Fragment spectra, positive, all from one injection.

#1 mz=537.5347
strong (>30%): 282.2784 [C18H36NO+]
medium (5-30%): 299.3053 [C18H39N2O+] 283.2828 281.2943 [C18H37N2+]
Annotation?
[M+H]+ of C34H68N2O2; a weak lead is N-[2-(hexadecanoylamino)ethyl]hexadecanamide, CCCCCCCCCCCCCCCC(=O)NCCNC(=O)CCCCCCCCCCCCCCC or something close to it. (p = 0.68). RT = 11.4 min.
Ranked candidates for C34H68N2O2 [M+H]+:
0.68 N-[2-(hexadecanoylamino)ethyl]hexadecanamide, CCCCCCCCCCCCCCCC(=O)NCCNC(=O)CCCCCCCCCCCCCCC
0.32 none of these

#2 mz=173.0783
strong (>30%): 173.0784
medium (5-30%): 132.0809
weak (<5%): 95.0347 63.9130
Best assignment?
Reads as inorganic or metal-containing ion. A better scan would help confirm this. (p = 0.78). RT = 11.7 min

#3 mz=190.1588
strong (>30%): 190.1588 [precursor]
medium (5-30%): 148.1121 [C10H14N+ (loss of C3H6)] 104.0078
Annotation?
Composition C13H20N+; not identified further. A better scan would help confirm this. (p = 0.97). RT = 11.7 min

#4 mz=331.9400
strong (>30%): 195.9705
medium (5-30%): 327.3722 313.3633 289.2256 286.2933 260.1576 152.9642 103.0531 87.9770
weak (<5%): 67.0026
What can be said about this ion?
Reads as inorganic or metal-containing ion. (p = 0.80). RT = 11.7 min

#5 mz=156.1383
strong (>30%): 156.1383 [precursor] 72.0811 [C4H10N+ (loss of C5H8O)]
medium (5-30%): 118.0502 115.9641 83.0856 [C6H11+ (loss of C3H7NO)] 75.9547 70.0653 [C4H8N+ (loss of C5H10O)] 65.0582 65.0296
Best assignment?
Likely formula C9H17NO ([M+H]+, ion C9H18NO+). A better scan would help confirm this. (p = 0.81). RT = 11.7 min

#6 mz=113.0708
strong (>30%): 113.0709 [precursor] 69.0449 [C3H5N2+ (loss of C2H4O)]
medium (5-30%): 83.0604 [C4H7N2+ (loss of CH2O)] 72.9372 70.0654 [C4H8N+ (loss of HNCO)] 59.0607 [C2H7N2+ (loss of C3H2O)]
weak (<5%): 96.0806 90.9482 83.8970 72.0810 55.0547 [C4H7+ (loss of CH2N2O)]
Which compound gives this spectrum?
Likely formula C5H8N2O ([M+H]+, ion C5H9N2O+). (p = 0.89). RT = 11.7 min.
Ranked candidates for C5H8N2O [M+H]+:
0.17 OCCn1ccnc1
0.83 none of these

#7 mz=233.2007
strong (>30%): 233.2009 [precursor] 190.1586 [C13H20N+ (loss of C2H5N)]
medium (5-30%): 174.1283 [C12H16N+ (loss of C3H9N)] 162.1281 [C11H16N+ (loss of C4H9N)] 147.0143 73.0288
weak (<5%): 112.9863
Best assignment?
Likely formula C15H24N2 ([M+H]+, ion C15H25N2+). (p = 0.84). RT = 11.8 min

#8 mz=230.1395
strong (>30%): 230.1405 [precursor]
medium (5-30%): 189.1121 148.0869 [C8H10N3+ (loss of C4H6N2)]
weak (<5%): 162.1605 149.0720 107.0604 [C6H7N2+] 96.9690 52.9949
Annotation?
Likely formula C12H15N5 ([M+H]+, ion C12H16N5+). A better scan would help confirm this. (p = 0.83). RT = 11.8 min

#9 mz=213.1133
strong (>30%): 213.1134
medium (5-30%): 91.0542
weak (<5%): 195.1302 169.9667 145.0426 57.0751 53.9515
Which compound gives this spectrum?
Best ion formula, uncertain: C12H13N4+. A better scan would help confirm this. RT = 11.8 min

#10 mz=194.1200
strong (>30%): 194.1166 [precursor] 135.0439 [C8H7O2+ (loss of C3H9N)]
medium (5-30%): 148.9765 135.0913 58.0656 [C3H8N+]
weak (<5%): 152.1429 152.1182 136.0469 135.1164 [C10H15+ (loss of CHNO2)] 93.0695 [C7H9+]
What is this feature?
Likely formula C11H15NO2 ([M+H]+, ion C11H16NO2+). (p = 0.84). RT = 11.8 min.
Ranked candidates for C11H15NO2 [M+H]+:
0.34 Butyl 4-aminobenzoate, CCCCOC(=O)c1ccc(N)cc1
0.04 pentyl pyridine-4-carboxylate, CCCCCOC(=O)c1ccncc1
0.62 none of these

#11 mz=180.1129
strong (>30%): 180.1127 [precursor] 138.1022 [C7H12N3+ (loss of C2H2O)] 116.9719
medium (5-30%): 166.0777 163.0976 162.1272 162.1026 [C9H12N3+ (loss of H2O)] 156.9735 155.9748 140.0677 139.9880 139.1223 139.0976 139.0864 [C7H11N2O+ (loss of C2H3N)] 137.1069 [C8H13N2+ (loss of HNCO)] 136.1116 136.0866 [C7H10N3+ (loss of C2H4O)] 125.0822 124.0869 [C6H10N3+ (loss of C3H4O)] 121.0757 [C7H9N2+ (loss of C2H5NO)] 120.0807 [C8H10N+ (loss of CH4N2O)] 97.0759 [C5H9N2+ (loss of C4H5NO)]
What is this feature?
Best ion formula, uncertain: C9H14N3O+. A better scan would help confirm this. (p = 0.71). RT = 11.8 min

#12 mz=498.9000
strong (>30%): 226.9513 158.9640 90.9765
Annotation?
Probably not a sample metabolite as such: salt cluster ion, C7H3O10F6Na6+. (p = 0.96). RT = 11.8 min

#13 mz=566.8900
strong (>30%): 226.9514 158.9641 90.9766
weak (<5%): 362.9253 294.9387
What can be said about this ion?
Reads as inorganic or metal-containing ion. (p = 0.80). RT = 11.8 min

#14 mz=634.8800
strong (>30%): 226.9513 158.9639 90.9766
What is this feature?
Reads as inorganic or metal-containing ion. (p = 0.80). RT = 11.8 min

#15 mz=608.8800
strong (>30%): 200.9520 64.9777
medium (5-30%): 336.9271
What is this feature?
Reads as inorganic or metal-containing ion. (p = 0.80). RT = 11.8 min

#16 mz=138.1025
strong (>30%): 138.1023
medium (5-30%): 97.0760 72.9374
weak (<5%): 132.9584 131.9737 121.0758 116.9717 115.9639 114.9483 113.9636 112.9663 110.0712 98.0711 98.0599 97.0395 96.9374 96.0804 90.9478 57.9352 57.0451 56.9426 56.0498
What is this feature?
Composition C7H12N3+; not identified further. RT = 11.8 min

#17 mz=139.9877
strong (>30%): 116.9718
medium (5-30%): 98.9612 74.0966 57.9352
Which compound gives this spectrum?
Reads as inorganic or metal-containing ion. A better scan would help confirm this. (p = 0.78). RT = 11.8 min

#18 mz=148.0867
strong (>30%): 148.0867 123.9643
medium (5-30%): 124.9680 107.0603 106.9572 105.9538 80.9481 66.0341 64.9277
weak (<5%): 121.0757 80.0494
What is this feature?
Best ion formula, uncertain: C8H10N3+. RT = 11.8 min

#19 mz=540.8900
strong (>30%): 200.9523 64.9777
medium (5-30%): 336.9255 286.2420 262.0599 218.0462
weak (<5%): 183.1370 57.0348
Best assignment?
Reads as inorganic or metal-containing ion. (p = 0.80). RT = 11.8 min

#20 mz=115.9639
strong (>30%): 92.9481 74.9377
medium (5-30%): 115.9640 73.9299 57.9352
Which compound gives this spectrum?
Reads as inorganic or metal-containing ion. (p = 0.80). RT = 11.9 min

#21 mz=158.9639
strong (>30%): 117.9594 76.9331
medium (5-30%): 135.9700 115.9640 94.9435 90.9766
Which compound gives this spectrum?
Reads as inorganic or metal-containing ion. (p = 0.80). RT = 11.9 min

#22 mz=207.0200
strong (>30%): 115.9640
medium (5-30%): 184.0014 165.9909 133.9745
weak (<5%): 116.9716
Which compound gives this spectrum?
Reads as inorganic or metal-containing ion. A better scan would help confirm this. (p = 0.78). RT = 11.9 min

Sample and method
Species: Rattus
Instrument: Q Exactive
Preparation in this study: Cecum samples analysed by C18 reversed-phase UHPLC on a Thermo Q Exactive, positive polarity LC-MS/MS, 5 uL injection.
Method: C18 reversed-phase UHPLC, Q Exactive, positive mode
Material: cecum
Dataset: SEED - Rat Cecum
Tags: SEED, CMI, rat, cecum
